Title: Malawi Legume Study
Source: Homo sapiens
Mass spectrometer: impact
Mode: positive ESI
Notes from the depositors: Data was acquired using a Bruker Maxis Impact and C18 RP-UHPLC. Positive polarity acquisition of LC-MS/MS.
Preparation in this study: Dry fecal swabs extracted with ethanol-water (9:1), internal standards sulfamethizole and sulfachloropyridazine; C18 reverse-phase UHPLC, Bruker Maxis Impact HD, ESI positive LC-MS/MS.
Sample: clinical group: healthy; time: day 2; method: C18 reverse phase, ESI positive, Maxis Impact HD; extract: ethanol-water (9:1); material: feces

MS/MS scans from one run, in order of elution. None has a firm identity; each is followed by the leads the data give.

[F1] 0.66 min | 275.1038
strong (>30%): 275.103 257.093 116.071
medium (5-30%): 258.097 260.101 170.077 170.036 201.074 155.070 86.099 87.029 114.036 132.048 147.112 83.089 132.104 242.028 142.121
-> Losses from the precursor: H2O to 257.093. Small ions: 147.112 C6H15N2O2+, 116.071 C5H10NO2+. No formula scored well. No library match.

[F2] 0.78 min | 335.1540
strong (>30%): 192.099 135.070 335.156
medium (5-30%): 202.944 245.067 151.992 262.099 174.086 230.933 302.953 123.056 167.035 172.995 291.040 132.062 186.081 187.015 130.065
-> Small ions: 174.086 C6H12N3O3+, 130.065 C9H8N+. No formula scored well. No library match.

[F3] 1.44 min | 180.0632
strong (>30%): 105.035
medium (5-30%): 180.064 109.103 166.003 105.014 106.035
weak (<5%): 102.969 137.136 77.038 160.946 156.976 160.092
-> Tentative composition C7H11NNaO3+. This ion alone may not settle the call. Some main peaks are unassigned, so the spectrum may be mixed.

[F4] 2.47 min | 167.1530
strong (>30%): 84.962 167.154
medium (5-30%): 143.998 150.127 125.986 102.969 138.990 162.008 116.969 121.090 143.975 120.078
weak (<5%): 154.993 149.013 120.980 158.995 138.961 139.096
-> Ion formula C10H19N2+; adduct and structure open. This scan alone may not settle the call. Some main peaks are unassigned, so the spectrum may be mixed.

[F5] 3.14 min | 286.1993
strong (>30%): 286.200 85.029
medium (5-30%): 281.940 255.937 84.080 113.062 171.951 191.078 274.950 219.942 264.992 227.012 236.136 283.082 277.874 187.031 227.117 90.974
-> Ion formula C15H28NO4+; adduct and structure open. This scan alone may not settle the call.

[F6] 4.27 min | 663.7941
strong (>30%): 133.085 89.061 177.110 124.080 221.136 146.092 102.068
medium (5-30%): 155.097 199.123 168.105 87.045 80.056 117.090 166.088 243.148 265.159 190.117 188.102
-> Small ions: 89.061 C4H9O2+, 87.045 C4H7O2+. Often a marker: 89.061 (polyethylene glycol unit); isomers are possible. No formula scored well. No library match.

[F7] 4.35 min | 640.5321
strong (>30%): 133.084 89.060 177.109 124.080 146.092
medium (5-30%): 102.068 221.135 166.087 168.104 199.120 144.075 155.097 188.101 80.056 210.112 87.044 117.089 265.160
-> Small ions: 146.092 C5H12N3O2+, 89.060 C4H9O2+, 87.044 C4H7O2+. Often a marker: 89.060 (polyethylene glycol unit); isomers are possible. No formula scored well. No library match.

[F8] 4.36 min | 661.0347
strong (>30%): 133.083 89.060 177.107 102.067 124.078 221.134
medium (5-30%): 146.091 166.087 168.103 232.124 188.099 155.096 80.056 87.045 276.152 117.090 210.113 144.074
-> Small ions: 168.103 C9H14NO2+, 146.091 C5H12N3O2+, 89.060 C4H9O2+, 87.045 C4H7O2+. Often a marker: 89.060 (polyethylene glycol unit); isomers are possible. No formula scored well. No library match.

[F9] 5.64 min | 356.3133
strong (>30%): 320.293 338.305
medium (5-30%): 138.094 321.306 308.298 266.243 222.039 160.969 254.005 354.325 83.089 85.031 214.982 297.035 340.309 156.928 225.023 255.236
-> Ion formula C21H42NO3+; adduct and structure open. This scan alone may not settle the call. Estimated probability 0.94.
Peak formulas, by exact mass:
338.305: C21H40NO2+ loss of H2O
320.293: C21H38NO+ loss of 2 H2O
